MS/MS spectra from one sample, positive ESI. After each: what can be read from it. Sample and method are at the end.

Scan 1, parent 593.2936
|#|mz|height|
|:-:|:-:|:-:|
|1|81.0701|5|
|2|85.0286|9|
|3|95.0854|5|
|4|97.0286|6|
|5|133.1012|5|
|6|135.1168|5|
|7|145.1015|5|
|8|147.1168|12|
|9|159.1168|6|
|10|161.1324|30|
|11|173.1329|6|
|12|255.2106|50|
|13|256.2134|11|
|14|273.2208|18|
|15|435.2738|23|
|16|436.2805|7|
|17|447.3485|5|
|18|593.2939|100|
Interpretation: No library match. No formula scored well. By mass alone: 173.1329 C13H17+, 161.1324 C12H17+, 159.1168 C12H15+, 147.1168 C11H15+, 145.1015 C11H13+, 135.1168 C10H15+, 133.1012 C10H13+, 97.0286 C5H5O2+, 95.0854 C7H11+, 85.0286 C4H5O2+, 81.0701 C6H9+. tR 9.4 min.

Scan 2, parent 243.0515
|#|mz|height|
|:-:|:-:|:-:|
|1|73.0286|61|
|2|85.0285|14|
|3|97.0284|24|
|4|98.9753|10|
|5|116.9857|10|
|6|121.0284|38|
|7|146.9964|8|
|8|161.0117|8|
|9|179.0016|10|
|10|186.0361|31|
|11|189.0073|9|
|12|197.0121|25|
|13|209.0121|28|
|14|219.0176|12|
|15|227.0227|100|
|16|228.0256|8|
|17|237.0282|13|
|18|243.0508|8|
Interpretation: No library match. No formula scored well. By mass alone: 97.0284 C5H5O2+, 85.0285 C4H5O2+, 73.0286 C3H5O2+. tR 8.3 min.

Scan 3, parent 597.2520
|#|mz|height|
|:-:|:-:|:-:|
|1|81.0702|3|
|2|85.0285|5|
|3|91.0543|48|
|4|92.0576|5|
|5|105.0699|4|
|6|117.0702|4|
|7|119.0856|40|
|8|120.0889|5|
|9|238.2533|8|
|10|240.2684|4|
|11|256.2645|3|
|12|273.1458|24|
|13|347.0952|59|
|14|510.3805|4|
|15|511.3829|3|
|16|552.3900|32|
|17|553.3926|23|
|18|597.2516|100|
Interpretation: Tentative composition C27H42NaO13+. tR 9.1 min.
Peak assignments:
  597.2516 C27H42NaO13+ precursor
  347.0952 C12H20NaO10+
  273.1458 C15H22NaO3+
  119.0856 C9H11+
  117.0702 C9H9+
  105.0699 C8H9+
  91.0543 C7H7+
  85.0285 C4H5O2+
  81.0702 C6H9+

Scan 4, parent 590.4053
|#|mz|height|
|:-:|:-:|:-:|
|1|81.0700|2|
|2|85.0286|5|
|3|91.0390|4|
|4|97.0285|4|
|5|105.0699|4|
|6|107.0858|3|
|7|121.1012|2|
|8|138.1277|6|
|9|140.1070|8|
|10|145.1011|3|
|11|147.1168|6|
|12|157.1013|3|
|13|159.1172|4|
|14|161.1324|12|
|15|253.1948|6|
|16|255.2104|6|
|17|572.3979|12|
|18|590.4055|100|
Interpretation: Ion C34H56NO7+, likely [M+H]+ of C34H55NO7; structure open. tR 8.5 min.
Peak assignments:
  590.4055 C34H56NO7+ precursor
  255.2104 C19H27+
  253.1948 C19H25+
  161.1324 C12H17+
  159.1172 C12H15+
  157.1013 C12H13+
  147.1168 C11H15+
  145.1011 C11H13+
  140.1070 C8H14NO+
  138.1277 C9H16N+
  121.1012 C9H13+
  107.0858 C8H11+
  105.0699 C8H9+
  97.0285 C5H5O2+
  91.0390 C3H7O3+
  85.0286 C4H5O2+
  81.0700 C6H9+

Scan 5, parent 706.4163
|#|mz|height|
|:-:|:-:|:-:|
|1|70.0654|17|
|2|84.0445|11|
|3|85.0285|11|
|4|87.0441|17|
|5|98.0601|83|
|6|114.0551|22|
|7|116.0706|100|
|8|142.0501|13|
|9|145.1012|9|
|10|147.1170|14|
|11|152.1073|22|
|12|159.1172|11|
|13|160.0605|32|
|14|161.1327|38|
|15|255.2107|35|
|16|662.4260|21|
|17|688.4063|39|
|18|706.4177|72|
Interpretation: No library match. Ranked ion formulas (unconfirmed): C38H60NO11+ 0.84. If right, neutral C38H59NO11, [M+H]+. Assuming C38H60NO11+: assigned ions: 688.4063 C38H58NO10+, 662.4260 C37H60NO9+, 255.2107 C19H27+, 161.1327 C12H17+, 160.0605 C6H10NO4+, 159.1172 C12H15+, 152.1073 C9H14NO+, 147.1170 C11H15+, 145.1012 C11H13+, 142.0501 C6H8NO3+, 116.0706 C5H10NO2+, 114.0551 C5H8NO2+, 98.0601 C5H8NO+, 87.0441 C4H7O2+, 85.0285 C4H5O2+, 84.0445 C4H6NO+, 70.0654 C4H8N+. Mass differences fit H2O to 688.4063, CO2 to 662.4260. tR 9.0 min.

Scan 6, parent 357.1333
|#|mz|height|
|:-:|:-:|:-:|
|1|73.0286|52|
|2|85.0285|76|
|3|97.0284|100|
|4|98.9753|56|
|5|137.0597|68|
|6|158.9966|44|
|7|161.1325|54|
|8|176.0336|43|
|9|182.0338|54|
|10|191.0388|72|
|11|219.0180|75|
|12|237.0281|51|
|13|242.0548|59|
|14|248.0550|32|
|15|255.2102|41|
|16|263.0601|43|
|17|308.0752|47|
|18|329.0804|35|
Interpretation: Composition C20H21O6+; not identified further. This scan alone may not settle the call. Some main peaks are unassigned, so the spectrum may be mixed. tR 8.5 min.

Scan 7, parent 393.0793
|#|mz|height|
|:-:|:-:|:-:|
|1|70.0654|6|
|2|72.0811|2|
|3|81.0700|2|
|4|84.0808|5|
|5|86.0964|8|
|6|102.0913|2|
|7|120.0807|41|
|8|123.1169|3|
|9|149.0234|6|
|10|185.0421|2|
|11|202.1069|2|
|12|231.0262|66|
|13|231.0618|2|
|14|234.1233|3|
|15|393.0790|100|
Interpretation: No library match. No formula scored well. Mass differences fit C6H10O5 to 231.0262. By mass alone: 120.0807 C8H10N+, 86.0964 C5H12N+, 84.0808 C5H10N+, 70.0654 C4H8N+. Commonly read as 120.0807 (phenylalanine immonium), though other structures fit. tR 8.2 min.

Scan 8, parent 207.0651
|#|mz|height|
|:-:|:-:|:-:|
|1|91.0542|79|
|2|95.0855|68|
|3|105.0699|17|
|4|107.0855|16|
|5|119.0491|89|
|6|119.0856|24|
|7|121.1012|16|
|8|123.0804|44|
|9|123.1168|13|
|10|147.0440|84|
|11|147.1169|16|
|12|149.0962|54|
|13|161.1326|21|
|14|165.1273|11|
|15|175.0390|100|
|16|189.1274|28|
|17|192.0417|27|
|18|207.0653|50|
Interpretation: Likely Sinapic acid, COc1cc(C=CC(=O)O)cc(OC)c1O (C11H12O5, [M+H-H2O]+). This scan alone may not settle the call. tR 8.2 min.
Candidates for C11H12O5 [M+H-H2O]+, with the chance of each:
  Sinapic acid, COc1cc(C=CC(=O)O)cc(OC)c1O (73%)
  something else (27%)
Peak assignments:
  207.0653 C11H11O4+ precursor
  192.0417 C10H8O4+•
  175.0390 C10H7O3+ (loss of CH4O)
  147.0440 C9H7O2+ coumaroyl acylium
  123.0804 C8H11O+ (loss of C3O3)
  119.0856 C9H11+ (loss of C2O4)
  119.0491 C8H7O+ (loss of C3H4O3)
  107.0855 C8H11+ (loss of C3O4)
  105.0699 C8H9+
  91.0542 C7H7+ benzyl/tropylium

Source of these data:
Sample origin: Solanum lycopersicum
Acquired on: Q Exactive
Method: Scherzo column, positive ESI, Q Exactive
Time: 3 days post planting
Extract: methanol-water (1:1)
Material: Seedling
Data set: Tomato Endophyte Positive Mode
